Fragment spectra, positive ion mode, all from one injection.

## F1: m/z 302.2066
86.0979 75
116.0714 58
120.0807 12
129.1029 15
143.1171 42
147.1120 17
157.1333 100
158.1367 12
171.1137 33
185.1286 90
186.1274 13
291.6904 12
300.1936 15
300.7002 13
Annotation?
Likely formula C14H27N3O4 ([M+H]+, ion C14H28N3O4+). A better scan would help confirm this. Estimated probability 0.93. tR 2.3 min.
Chance of each structure for C14H27N3O4 [M+H]+: Ala-Leu-Val, CC(C)CC(NC(=O)C(C)N)C(=O)NC(C(=O)O)C(C)C 16%; Ala-Ile-Val, CCC(C)C(NC(=O)C(C)N)C(=O)NC(C(=O)O)C(C)C 8%; Ala-Val-Leu, CC(C)CC(NC(=O)C(NC(=O)C(C)N)C(C)C)C(=O)O 3%; not listed 73%
Fragment ions: 116.0714 = C5H10NO2+ (C9H18N2O2 lost); 120.0807 = C8H10N+ (C6H18N2O4 lost); 129.1029 = C6H13N2O+ (C8H15NO3 lost); 143.1171 = C7H15N2O+ (C7H13NO3 lost); 147.1120 = C6H15N2O2+ (C8H13NO2 lost); 157.1333 = C8H17N2O+ (C6H11NO3 lost); 171.1137 = C8H15N2O2+ (C6H13NO2 lost); 185.1286 = C9H17N2O2+ (C5H11NO2 lost); 186.1274 = C13H16N+ (CH12N2O4 lost)

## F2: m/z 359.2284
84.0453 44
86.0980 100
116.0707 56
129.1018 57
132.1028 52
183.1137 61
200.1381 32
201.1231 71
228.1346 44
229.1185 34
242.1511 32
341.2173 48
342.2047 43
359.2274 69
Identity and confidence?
Best ion formula, uncertain: C16H31N4O5+. Estimated probability 0.80. tR 2.3 min.
Chance of each structure for C16H30N4O5 [M+H]+: Leu-Asn-Ile, CCC(C)C(NC(=O)C(CC(N)=O)NC(=O)C(N)CC(C)C)C(=O)O 14%; Val-Gln-Ile, CCC(C)C(NC(=O)C(CCC(N)=O)NC(=O)C(N)C(C)C)C(=O)O 10%; Val-Gln-Leu, CC(C)CC(NC(=O)C(CCC(N)=O)NC(=O)C(N)C(C)C)C(=O)O 5%; Ile-Gln-Val, CCC(C)C(N)C(=O)NC(CCC(N)=O)C(=O)NC(C(=O)O)C(C)C 5%; not listed 66%
Fragment ions: 84.0453 = C4H6NO+; 116.0707 = C5H10NO2+; 129.1018 = C6H13N2O+; 132.1028 = C6H14NO2+; 183.1137 = C9H15N2O2+ (C7H16N2O3 lost); 201.1231 = C9H17N2O3+ (C7H14N2O2 lost); 228.1346 = C10H18N3O3+ (C6H13NO2 lost); 229.1185 = C10H17N2O4+ (C6H14N2O lost); 341.2173 = C16H29N4O4+ (H2O lost); 359.2274 = precursor

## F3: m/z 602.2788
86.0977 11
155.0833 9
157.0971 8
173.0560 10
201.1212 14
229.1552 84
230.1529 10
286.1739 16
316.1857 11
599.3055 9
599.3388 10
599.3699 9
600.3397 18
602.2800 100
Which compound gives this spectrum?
Fragments with one fitting formula: 173.0560 C6H9N2O4+, 157.0971 C7H13N2O2+. tR 2.3 min.

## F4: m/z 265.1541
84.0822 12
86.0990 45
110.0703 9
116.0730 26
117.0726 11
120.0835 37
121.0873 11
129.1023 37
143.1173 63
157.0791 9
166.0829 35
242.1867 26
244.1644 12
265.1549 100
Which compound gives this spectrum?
Likely formula C14H20N2O3 ([M+H]+, ion C14H21N2O3+). tR 2.3 min.

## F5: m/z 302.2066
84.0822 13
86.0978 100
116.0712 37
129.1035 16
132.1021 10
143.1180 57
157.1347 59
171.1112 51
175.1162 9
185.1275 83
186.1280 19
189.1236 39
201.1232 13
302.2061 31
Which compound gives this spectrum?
Best ion formula, uncertain: C14H28N3O4+. A better scan would help confirm this. tR 2.3 min.

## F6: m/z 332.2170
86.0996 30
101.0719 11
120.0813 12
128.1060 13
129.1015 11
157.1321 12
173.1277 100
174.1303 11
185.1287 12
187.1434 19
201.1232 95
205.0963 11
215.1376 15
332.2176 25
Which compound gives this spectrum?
Likely formula C15H29N3O5 ([M+H]+, ion C15H30N3O5+). A better scan would help confirm this. Estimated probability 0.92. tR 2.3 min.
Fragment ions: 101.0719 = C4H9N2O+; 120.0813 = C8H10N+; 129.1015 = C6H13N2O+; 173.1277 = C8H17N2O2+ (C7H13NO3 lost); 185.1287 = C9H17N2O2+ (C6H13NO3 lost); 187.1434 = C9H19N2O2+ (C6H11NO3 lost); 201.1232 = C9H17N2O3+ (C6H13NO2 lost); 332.2176 = precursor

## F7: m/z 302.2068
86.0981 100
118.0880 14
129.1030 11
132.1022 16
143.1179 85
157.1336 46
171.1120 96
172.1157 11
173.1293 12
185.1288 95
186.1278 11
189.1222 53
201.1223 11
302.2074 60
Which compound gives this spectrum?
Likely formula C14H27N3O4 ([M+H]+, ion C14H28N3O4+). A better scan would help confirm this. Estimated probability 0.76. tR 2.4 min.
Chance of each structure for C14H27N3O4 [M+H]+: Gly-Ile-Leu, CCC(C)C(NC(=O)CN)C(=O)NC(CC(C)C)C(=O)O 4%; Ala-Val-Leu, CC(C)CC(NC(=O)C(NC(=O)C(C)N)C(C)C)C(=O)O 3%; Ala-Ile-Val, CCC(C)C(NC(=O)C(C)N)C(=O)NC(C(=O)O)C(C)C 3%; Ala-Leu-Val, CC(C)CC(NC(=O)C(C)N)C(=O)NC(C(=O)O)C(C)C 3%; Gly-Ile-Ile, CCC(C)C(NC(=O)C(NC(=O)CN)C(C)CC)C(=O)O 3%; not listed 84%
Fragment ions: 129.1030 = C6H13N2O+ (C8H15NO3 lost); 132.1022 = C6H14NO2+ (C8H14N2O2 lost); 143.1179 = C7H15N2O+ (C7H13NO3 lost); 157.1336 = C8H17N2O+ (C6H11NO3 lost); 171.1120 = C8H15N2O2+ (C6H13NO2 lost); 173.1293 = C8H17N2O2+ (C6H11NO2 lost); 185.1288 = C9H17N2O2+ (C5H11NO2 lost); 186.1278 = C13H16N+ (CH12N2O4 lost); 302.2074 = precursor

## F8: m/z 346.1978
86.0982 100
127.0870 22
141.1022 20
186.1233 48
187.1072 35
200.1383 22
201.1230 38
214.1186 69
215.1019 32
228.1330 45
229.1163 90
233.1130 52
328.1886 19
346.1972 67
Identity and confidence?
Likely formula C15H27N3O6 ([M+H]+, ion C15H28N3O6+). A better scan would help confirm this. Estimated probability 0.75. tR 2.4 min.
Chance of each structure for C15H27N3O6 [M+H]+: Leu-Asp-Val, CC(C)CC(N)C(=O)NC(CC(=O)O)C(=O)NC(C(=O)O)C(C)C 15%; Ile-Asp-Val, CCC(C)C(N)C(=O)NC(CC(=O)O)C(=O)NC(C(=O)O)C(C)C 6%; Asp-Ile-Val, CCC(C)C(NC(=O)C(N)CC(=O)O)C(=O)NC(C(=O)O)C(C)C 5%; Asp-Leu-Val, CC(C)CC(NC(=O)C(N)CC(=O)O)C(=O)NC(C(=O)O)C(C)C 4%; Val-Asp-Ile, CCC(C)C(NC(=O)C(CC(=O)O)NC(=O)C(N)C(C)C)C(=O)O 3%; not listed 67%
Fragment ions: 127.0870 = C6H11N2O+; 141.1022 = C7H13N2O+; 186.1233 = C8H16N3O2+ (C7H12O4 lost); 187.1072 = C8H15N2O3+ (C7H13NO3 lost); 201.1230 = C9H17N2O3+ (C6H11NO3 lost); 214.1186 = C9H16N3O3+ (C6H12O3 lost); 215.1019 = C9H15N2O4+ (C6H13NO2 lost); 233.1130 = C9H17N2O5+ (C6H11NO lost); 346.1972 = precursor

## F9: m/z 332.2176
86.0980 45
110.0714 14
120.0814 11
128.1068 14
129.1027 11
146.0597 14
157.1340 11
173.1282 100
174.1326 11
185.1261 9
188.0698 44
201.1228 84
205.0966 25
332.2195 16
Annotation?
Likely formula C15H29N3O5 ([M+H]+, ion C15H30N3O5+). Likely class: Carboxylic acids and derivatives. Estimated probability 0.70. tR 2.4 min.
Chance of each structure for C15H29N3O5 [M+H]+: Ser-Leu-Leu, CC(C)CC(NC(=O)C(CC(C)C)NC(=O)C(N)CO)C(=O)O 20%; Ser-Ile-Ile, CCC(C)C(NC(=O)C(NC(=O)C(N)CO)C(C)CC)C(=O)O 14%; Ser-Ile-Leu, CCC(C)C(NC(=O)C(N)CO)C(=O)NC(CC(C)C)C(=O)O 9%; Thr-Val-Leu, CC(C)CC(NC(=O)C(NC(=O)C(N)C(C)O)C(C)C)C(=O)O 8%; Ser-Leu-Ile, CCC(C)C(NC(=O)C(CC(C)C)NC(=O)C(N)CO)C(=O)O 8%; not listed 41%
Fragment ions: 110.0714 = C5H8N3+; 120.0814 = C8H10N+; 128.1068 = C7H14NO+; 129.1027 = C6H13N2O+; 146.0597 = C9H8NO+ (C6H22N2O4 lost); 157.1340 = C8H17N2O+ (C7H13NO4 lost); 173.1282 = C8H17N2O2+ (C7H13NO3 lost); 201.1228 = C9H17N2O3+ (C6H13NO2 lost)

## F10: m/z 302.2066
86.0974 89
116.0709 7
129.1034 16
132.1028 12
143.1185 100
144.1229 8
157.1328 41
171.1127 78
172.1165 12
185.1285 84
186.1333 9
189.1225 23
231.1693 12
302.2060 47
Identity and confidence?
Likely formula C14H27N3O4 ([M+H]+, ion C14H28N3O4+). A better scan would help confirm this. Estimated probability 0.76. tR 2.4 min.
Chance of each structure for C14H27N3O4 [M+H]+: Gly-Ile-Leu, CCC(C)C(NC(=O)CN)C(=O)NC(CC(C)C)C(=O)O 4%; Ala-Val-Leu, CC(C)CC(NC(=O)C(NC(=O)C(C)N)C(C)C)C(=O)O 3%; Ala-Ile-Val, CCC(C)C(NC(=O)C(C)N)C(=O)NC(C(=O)O)C(C)C 3%; Ala-Leu-Val, CC(C)CC(NC(=O)C(C)N)C(=O)NC(C(=O)O)C(C)C 3%; Gly-Ile-Ile, CCC(C)C(NC(=O)C(NC(=O)CN)C(C)CC)C(=O)O 3%; not listed 84%
Fragment ions: 86.0974 = C5H12N+; 116.0709 = C5H10NO2+ (C9H18N2O2 lost); 132.1028 = C6H14NO2+ (C8H14N2O2 lost); 143.1185 = C7H15N2O+ (C7H13NO3 lost); 157.1328 = C8H17N2O+ (C6H11NO3 lost); 171.1127 = C8H15N2O2+ (C6H13NO2 lost); 185.1285 = C9H17N2O2+ (C5H11NO2 lost); 189.1225 = C8H17N2O3+ (C6H11NO lost); 302.2060 = precursor

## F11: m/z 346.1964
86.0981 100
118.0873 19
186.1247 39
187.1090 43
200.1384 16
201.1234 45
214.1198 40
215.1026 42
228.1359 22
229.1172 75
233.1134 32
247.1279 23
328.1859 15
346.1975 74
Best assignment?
Likely formula C15H27N3O6 ([M+H]+, ion C15H28N3O6+). tR 2.4 min.

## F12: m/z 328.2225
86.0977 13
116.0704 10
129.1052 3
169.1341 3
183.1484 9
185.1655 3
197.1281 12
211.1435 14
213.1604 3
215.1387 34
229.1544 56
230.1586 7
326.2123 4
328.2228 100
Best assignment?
Tentatively Ile-Pro-Val, CCC(C)C(N)C(=O)N1CCCC1C(=O)NC(C(=O)O)C(C)C or a related isomer (C16H29N3O4, [M+H]+). Estimated probability 0.51. tR 2.4 min.
Chance of each structure for C16H29N3O4 [M+H]+: Ile-Pro-Val, CCC(C)C(N)C(=O)N1CCCC1C(=O)NC(C(=O)O)C(C)C 14%; Leu-Pro-Val, CC(C)CC(N)C(=O)N1CCCC1C(=O)NC(C(=O)O)C(C)C 6%; Leu-Val-Pro, CC(C)CC(N)C(=O)NC(C(=O)N1CCCC1C(=O)O)C(C)C 3%; not listed 77%
Fragment ions: 116.0704 = C5H10NO2+; 169.1341 = C9H17N2O+ (C7H13NO3 lost); 183.1484 = C10H19N2O+ (C6H11NO3 lost); 185.1655 = C10H21N2O+ (C6H9NO3 lost); 197.1281 = C10H17N2O2+ (C6H13NO2 lost); 211.1435 = C11H19N2O2+ (C5H11NO2 lost); 213.1604 = C11H21N2O2+ (C5H9NO2 lost); 215.1387 = C10H19N2O3+ (C6H11NO lost); 229.1544 = C11H21N2O3+ (C5H9NO lost); 328.2228 = precursor

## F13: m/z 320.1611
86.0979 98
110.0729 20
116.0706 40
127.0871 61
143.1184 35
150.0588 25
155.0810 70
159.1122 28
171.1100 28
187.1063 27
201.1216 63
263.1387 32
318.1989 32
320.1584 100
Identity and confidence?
Fragments with one fitting formula: 143.1184 C7H15N2O+, 127.0871 C6H11N2O+, 116.0706 C5H10NO2+. tR 2.4 min.

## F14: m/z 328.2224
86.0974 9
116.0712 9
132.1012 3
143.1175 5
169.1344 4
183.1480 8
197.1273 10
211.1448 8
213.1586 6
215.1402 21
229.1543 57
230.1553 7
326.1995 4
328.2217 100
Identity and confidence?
Tentatively Ile-Pro-Val, CCC(C)C(N)C(=O)N1CCCC1C(=O)NC(C(=O)O)C(C)C or a related isomer (C16H29N3O4, [M+H]+). Estimated probability 0.51. tR 2.4 min.
Chance of each structure for C16H29N3O4 [M+H]+: CCC(C)C(NC(=O)C1CCCN1C(=O)C(N)C(C)C)C(=O)O 24%; Diprotin B, CC(C)CC(NC(=O)C1CCCN1C(=O)C(N)C(C)C)C(=O)O 17%; Ile-Pro-Val, CCC(C)C(N)C(=O)N1CCCC1C(=O)NC(C(=O)O)C(C)C 7%; not listed 52%
Fragment ions: 86.0974 = C5H12N+; 116.0712 = C5H10NO2+; 132.1012 = C6H14NO2+ (C10H16N2O2 lost); 143.1175 = C7H15N2O+ (C9H15NO3 lost); 169.1344 = C9H17N2O+ (C7H13NO3 lost); 211.1448 = C11H19N2O2+ (C5H11NO2 lost); 229.1543 = C11H21N2O3+ (C5H9NO lost); 328.2217 = precursor

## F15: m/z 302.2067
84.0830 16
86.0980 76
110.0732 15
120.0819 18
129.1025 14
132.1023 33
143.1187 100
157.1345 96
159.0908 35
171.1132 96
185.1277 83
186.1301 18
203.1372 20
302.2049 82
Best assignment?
Fragments with one fitting formula: 171.1132 C8H15N2O2+, 132.1023 C6H14NO2+, 129.1025 C6H13N2O+. tR 2.4 min.

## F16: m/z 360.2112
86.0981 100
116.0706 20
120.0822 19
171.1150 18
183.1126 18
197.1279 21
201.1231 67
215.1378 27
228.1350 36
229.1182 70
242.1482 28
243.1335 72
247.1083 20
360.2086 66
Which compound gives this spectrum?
Fragments with one fitting formula: 116.0706 C5H10NO2+. tR 2.4 min.

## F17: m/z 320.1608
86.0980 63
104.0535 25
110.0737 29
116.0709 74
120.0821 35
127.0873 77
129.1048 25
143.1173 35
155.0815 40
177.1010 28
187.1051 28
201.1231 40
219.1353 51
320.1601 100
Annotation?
Best ion formula, uncertain: C16H22N3O4+. A better scan would help confirm this. tR 2.5 min.

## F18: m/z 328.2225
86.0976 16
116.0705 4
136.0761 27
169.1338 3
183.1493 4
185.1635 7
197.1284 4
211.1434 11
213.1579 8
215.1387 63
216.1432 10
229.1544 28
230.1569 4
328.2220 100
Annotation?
Tentatively Ile-Pro-Val, CCC(C)C(N)C(=O)N1CCCC1C(=O)NC(C(=O)O)C(C)C or a related isomer (C16H29N3O4, [M+H]+). Estimated probability 0.51. tR 2.5 min.
Chance of each structure for C16H29N3O4 [M+H]+: CCC(C)C(NC(=O)C1CCCN1C(=O)C(N)C(C)C)C(=O)O 24%; Diprotin B, CC(C)CC(NC(=O)C1CCCN1C(=O)C(N)C(C)C)C(=O)O 17%; Ile-Pro-Val, CCC(C)C(N)C(=O)N1CCCC1C(=O)NC(C(=O)O)C(C)C 7%; not listed 52%
Fragment ions: 116.0705 = C5H10NO2+; 136.0761 = C8H10NO+ (C8H20N2O3 lost); 169.1338 = C9H17N2O+ (C7H13NO3 lost); 183.1493 = C10H19N2O+ (C6H11NO3 lost); 197.1284 = C10H17N2O2+ (C6H13NO2 lost); 211.1434 = C11H19N2O2+ (C5H11NO2 lost); 215.1387 = C10H19N2O3+ (C6H11NO lost); 229.1544 = C11H21N2O3+ (C5H9NO lost); 328.2220 = precursor

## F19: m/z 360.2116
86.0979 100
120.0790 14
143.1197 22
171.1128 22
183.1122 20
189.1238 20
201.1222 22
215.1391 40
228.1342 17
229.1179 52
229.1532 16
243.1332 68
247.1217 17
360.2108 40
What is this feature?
Likely formula C16H29N3O6 ([M+H]+, ion C16H30N3O6+). Estimated probability 0.92. tR 2.5 min.
Fragment ions: 171.1128 = C8H15N2O2+ (C8H15NO4 lost); 183.1122 = C9H15N2O2+ (C7H15NO4 lost); 189.1238 = C8H17N2O3+ (C8H13NO3 lost); 215.1391 = C10H19N2O3+ (C6H11NO3 lost); 228.1342 = C10H18N3O3+ (C6H12O3 lost); 229.1179 = C10H17N2O4+ (C6H13NO2 lost); 243.1332 = C11H19N2O4+ (C5H11NO2 lost); 360.2108 = precursor

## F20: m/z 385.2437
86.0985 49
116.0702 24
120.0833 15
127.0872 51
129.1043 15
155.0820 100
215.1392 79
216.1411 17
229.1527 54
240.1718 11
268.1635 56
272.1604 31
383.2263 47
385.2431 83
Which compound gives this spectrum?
Likely formula C18H32N4O5 ([M+H]+, ion C18H33N4O5+). Likely class: Polypeptides. A better scan would help confirm this. Estimated probability 0.90. tR 2.5 min.
Fragment ions: 116.0702 = C5H10NO2+; 127.0872 = C6H11N2O+; 155.0820 = C7H11N2O2+; 215.1392 = C10H19N2O3+ (C8H14N2O2 lost); 272.1604 = C12H22N3O4+ (C6H11NO lost); 385.2431 = precursor

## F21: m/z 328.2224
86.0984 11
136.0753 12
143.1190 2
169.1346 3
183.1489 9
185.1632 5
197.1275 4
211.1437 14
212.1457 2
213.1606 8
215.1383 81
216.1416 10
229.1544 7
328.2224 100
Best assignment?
Tentatively Ile-Pro-Val, CCC(C)C(N)C(=O)N1CCCC1C(=O)NC(C(=O)O)C(C)C or a related isomer (C16H29N3O4, [M+H]+). Estimated probability 0.51. tR 2.5 min.
Chance of each structure for C16H29N3O4 [M+H]+: Ile-Pro-Val, CCC(C)C(N)C(=O)N1CCCC1C(=O)NC(C(=O)O)C(C)C 14%; Leu-Pro-Val, CC(C)CC(N)C(=O)N1CCCC1C(=O)NC(C(=O)O)C(C)C 6%; Leu-Val-Pro, CC(C)CC(N)C(=O)NC(C(=O)N1CCCC1C(=O)O)C(C)C 3%; not listed 77%
Fragment ions: 136.0753 = C8H10NO+ (C8H20N2O3 lost); 183.1489 = C10H19N2O+ (C6H11NO3 lost); 211.1437 = C11H19N2O2+ (C5H11NO2 lost); 213.1606 = C11H21N2O2+ (C5H9NO2 lost); 215.1383 = C10H19N2O3+ (C6H11NO lost); 229.1544 = C11H21N2O3+ (C5H9NO lost); 328.2224 = precursor

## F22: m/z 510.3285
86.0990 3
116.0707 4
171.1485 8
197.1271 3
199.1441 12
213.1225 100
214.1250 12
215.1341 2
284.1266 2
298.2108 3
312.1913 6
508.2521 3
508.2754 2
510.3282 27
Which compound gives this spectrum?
Likely CC(C)C(N)C(=O)NC(C(=O)NC(C(=O)N1CCCC1C(=O)N1CCCC1C(=O)O)C(C)C)C(C)C or a close isomer (C25H43N5O6, [M+H]+). Likely class: Polypeptides. Estimated probability 0.76. tR 2.5 min.
Chance of each structure for C25H43N5O6 [M+H]+: CC(C)C(N)C(=O)NC(C(=O)NC(C(=O)N1CCCC1C(=O)N1CCCC1C(=O)O)C(C)C)C(C)C 76%; not listed 24%
Fragment ions: 171.1485 = C9H19N2O+; 199.1441 = C10H19N2O2+; 213.1225 = C8H15N5O2+•; 312.1913 = C15H26N3O4+ (C10H18N2O2 lost); 510.3282 = precursor

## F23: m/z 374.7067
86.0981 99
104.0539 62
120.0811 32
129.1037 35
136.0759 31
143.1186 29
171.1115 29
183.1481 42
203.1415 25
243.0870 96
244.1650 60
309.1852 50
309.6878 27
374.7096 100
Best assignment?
Fragments with one fitting formula: 143.1186 C7H15N2O+, 136.0759 C8H10NO+, 120.0811 C8H10N+. tR 2.5 min.

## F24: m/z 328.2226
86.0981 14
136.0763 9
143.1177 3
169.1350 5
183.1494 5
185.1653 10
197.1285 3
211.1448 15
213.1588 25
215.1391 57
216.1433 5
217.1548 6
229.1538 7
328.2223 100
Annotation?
Tentatively Ile-Pro-Val, CCC(C)C(N)C(=O)N1CCCC1C(=O)NC(C(=O)O)C(C)C or a related isomer (C16H29N3O4, [M+H]+). Estimated probability 0.51. tR 2.5 min.
Chance of each structure for C16H29N3O4 [M+H]+: Ile-Pro-Val, CCC(C)C(N)C(=O)N1CCCC1C(=O)NC(C(=O)O)C(C)C 14%; Leu-Pro-Val, CC(C)CC(N)C(=O)N1CCCC1C(=O)NC(C(=O)O)C(C)C 6%; Leu-Val-Pro, CC(C)CC(N)C(=O)NC(C(=O)N1CCCC1C(=O)O)C(C)C 3%; not listed 77%
Fragment ions: 136.0763 = C8H10NO+ (C8H20N2O3 lost); 143.1177 = C7H15N2O+ (C9H15NO3 lost); 183.1494 = C10H19N2O+ (C6H11NO3 lost); 185.1653 = C10H21N2O+ (C6H9NO3 lost); 197.1285 = C10H17N2O2+ (C6H13NO2 lost); 211.1448 = C11H19N2O2+ (C5H11NO2 lost); 215.1391 = C10H19N2O3+ (C6H11NO lost); 217.1548 = C10H21N2O3+ (C6H9NO lost); 328.2223 = precursor

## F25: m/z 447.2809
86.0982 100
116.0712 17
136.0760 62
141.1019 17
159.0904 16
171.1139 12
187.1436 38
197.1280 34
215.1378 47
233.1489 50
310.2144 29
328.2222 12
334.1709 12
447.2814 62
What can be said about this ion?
Likely formula C20H38N4O7 ([M+H]+, ion C20H39N4O7+). Estimated probability 0.92. tR 2.5 min.
Fragment ions: 116.0712 = C5H10NO2+; 136.0760 = C8H10NO+; 141.1019 = C7H13N2O+; 171.1139 = C8H15N2O2+; 187.1436 = C9H19N2O2+; 197.1280 = C10H17N2O2+; 233.1489 = C10H21N2O4+; 328.2222 = C16H30N3O4+ (C4H9NO3 lost); 447.2814 = precursor

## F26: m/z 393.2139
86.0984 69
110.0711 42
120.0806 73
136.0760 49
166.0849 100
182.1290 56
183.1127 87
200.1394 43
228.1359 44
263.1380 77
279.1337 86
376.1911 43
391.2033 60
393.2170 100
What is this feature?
Fragments with one fitting formula: 136.0760 C8H10NO+, 120.0806 C8H10N+, 110.0711 C5H8N3+. tR 2.5 min.

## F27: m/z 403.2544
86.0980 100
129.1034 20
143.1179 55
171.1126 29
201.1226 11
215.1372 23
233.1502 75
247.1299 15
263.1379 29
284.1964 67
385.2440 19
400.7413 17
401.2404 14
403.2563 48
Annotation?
Likely formula C18H34N4O6 ([M+H]+, ion C18H35N4O6+). Estimated probability 0.95. tR 2.5 min.
Fragment ions: 143.1179 = C7H15N2O+; 171.1126 = C8H15N2O2+; 201.1226 = C9H17N2O3+; 233.1502 = C10H21N2O4+ (C8H14N2O2 lost); 247.1299 = C10H19N2O5+ (C8H16N2O lost); 284.1964 = C14H26N3O3+ (C4H9NO3 lost); 385.2440 = C18H33N4O5+ (H2O lost); 403.2563 = precursor

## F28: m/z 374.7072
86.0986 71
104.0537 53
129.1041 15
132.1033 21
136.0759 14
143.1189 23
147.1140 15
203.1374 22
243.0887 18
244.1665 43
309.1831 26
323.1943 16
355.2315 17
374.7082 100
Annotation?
Fragments with one fitting formula: 136.0759 C8H10NO+. tR 2.5 min.

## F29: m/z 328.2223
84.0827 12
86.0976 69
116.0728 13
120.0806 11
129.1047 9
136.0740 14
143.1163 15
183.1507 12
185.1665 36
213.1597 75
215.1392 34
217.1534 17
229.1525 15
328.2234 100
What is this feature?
Composition C16H30N3O4+; not identified further. A better scan would help confirm this. tR 2.6 min.

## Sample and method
Source: Mus musculus
Mass spectrometer: maXis
Preparation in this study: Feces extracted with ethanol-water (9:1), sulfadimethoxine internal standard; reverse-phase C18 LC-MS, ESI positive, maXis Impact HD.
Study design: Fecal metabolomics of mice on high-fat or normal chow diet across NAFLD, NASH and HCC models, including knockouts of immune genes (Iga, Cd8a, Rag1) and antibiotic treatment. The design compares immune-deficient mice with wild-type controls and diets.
Material: feces
Method: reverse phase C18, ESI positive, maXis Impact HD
Antibiotics: none
Treatment: high-fat diet
Health: SI, NASH, obese
Strain: C57Bl/6
Extract: ethanol-water (9:1)
Time: 11 months
Data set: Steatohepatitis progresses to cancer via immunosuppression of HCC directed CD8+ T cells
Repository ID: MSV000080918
